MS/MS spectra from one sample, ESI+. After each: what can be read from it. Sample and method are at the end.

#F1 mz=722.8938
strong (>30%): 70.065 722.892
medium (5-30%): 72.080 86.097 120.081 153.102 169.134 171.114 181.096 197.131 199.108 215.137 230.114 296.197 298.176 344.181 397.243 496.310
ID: By mass alone: 169.134 C9H17N2O+, 120.081 C8H10N+, 86.097 C5H12N+, 72.080 C4H10N+, 70.065 C4H8N+. Commonly read as 120.081 (phenylalanine immonium), 86.097 (leucine or isoleucine immonium), 70.065 (proline immonium), though other structures fit. RT = 10.6 min

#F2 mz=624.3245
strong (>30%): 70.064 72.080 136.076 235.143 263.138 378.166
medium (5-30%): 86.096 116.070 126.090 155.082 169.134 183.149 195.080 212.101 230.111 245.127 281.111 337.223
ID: By mass alone: 155.082 C7H11N2O2+, 136.076 C8H10NO+, 116.070 C5H10NO2+, 86.096 C5H12N+. Commonly read as 136.076 (tyrosine immonium), 86.096 (leucine or isoleucine immonium), though other structures fit. RT = 10.8 min

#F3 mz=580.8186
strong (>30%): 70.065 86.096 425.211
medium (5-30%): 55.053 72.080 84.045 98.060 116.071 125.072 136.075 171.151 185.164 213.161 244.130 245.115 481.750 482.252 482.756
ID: By mass alone: 125.072 C6H9N2O+, 116.071 C5H10NO2+, 98.060 C5H8NO+, 70.065 C4H8N+. Commonly read as 70.065 (proline immonium), though other structures fit. RT = 10.4 min

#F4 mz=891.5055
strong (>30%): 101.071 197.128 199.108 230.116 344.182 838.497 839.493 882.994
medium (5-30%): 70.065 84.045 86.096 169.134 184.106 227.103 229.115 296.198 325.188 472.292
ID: By mass alone: 169.134 C9H17N2O+, 101.071 C4H9N2O+, 86.096 C5H12N+, 84.045 C4H6NO+, 70.065 C4H8N+. Commonly read as 86.096 (leucine or isoleucine immonium), 70.065 (proline immonium), though other structures fit. RT = 10.8 min

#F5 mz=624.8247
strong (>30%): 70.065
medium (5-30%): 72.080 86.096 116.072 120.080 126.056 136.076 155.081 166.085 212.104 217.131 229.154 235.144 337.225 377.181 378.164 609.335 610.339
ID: By mass alone: 155.081 C7H11N2O2+, 136.076 C8H10NO+, 120.080 C8H10N+, 86.096 C5H12N+, 72.080 C4H10N+, 70.065 C4H8N+. Commonly read as 136.076 (tyrosine immonium), 120.080 (phenylalanine immonium), 70.065 (proline immonium), though other structures fit. RT = 10.7 min

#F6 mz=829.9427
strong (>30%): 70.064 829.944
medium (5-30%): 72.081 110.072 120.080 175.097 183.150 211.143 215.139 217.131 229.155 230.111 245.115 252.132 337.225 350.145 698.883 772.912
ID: By mass alone: 120.080 C8H10N+, 110.072 C5H8N3+, 72.081 C4H10N+. Commonly read as 120.080 (phenylalanine immonium), 110.072 (histidine immonium), though other structures fit. RT = 10.5 min

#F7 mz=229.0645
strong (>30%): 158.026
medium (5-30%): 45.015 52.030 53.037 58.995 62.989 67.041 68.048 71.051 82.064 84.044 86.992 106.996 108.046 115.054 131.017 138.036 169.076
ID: Tentative composition C9H13N2O3S+. The call may need more than this one scan. RT = 10.7 min

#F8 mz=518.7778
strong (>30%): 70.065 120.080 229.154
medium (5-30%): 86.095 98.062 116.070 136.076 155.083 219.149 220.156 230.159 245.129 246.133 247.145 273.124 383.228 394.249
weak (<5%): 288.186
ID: By mass alone: 136.076 C8H10NO+, 120.080 C8H10N+, 116.070 C5H10NO2+, 70.065 C4H8N+. Commonly read as 136.076 (tyrosine immonium), 120.080 (phenylalanine immonium), 70.065 (proline immonium), though other structures fit. RT = 10.7 min

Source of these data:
Organism or sample type: Pseudomonas aeruginosa
Instrument: timsTOF Pro
Medium: LB medium
Extract: methanol
Strain: isolate MHH16798
Material: bacterial cell pellet
Time: grown to OD600 about 2
Method: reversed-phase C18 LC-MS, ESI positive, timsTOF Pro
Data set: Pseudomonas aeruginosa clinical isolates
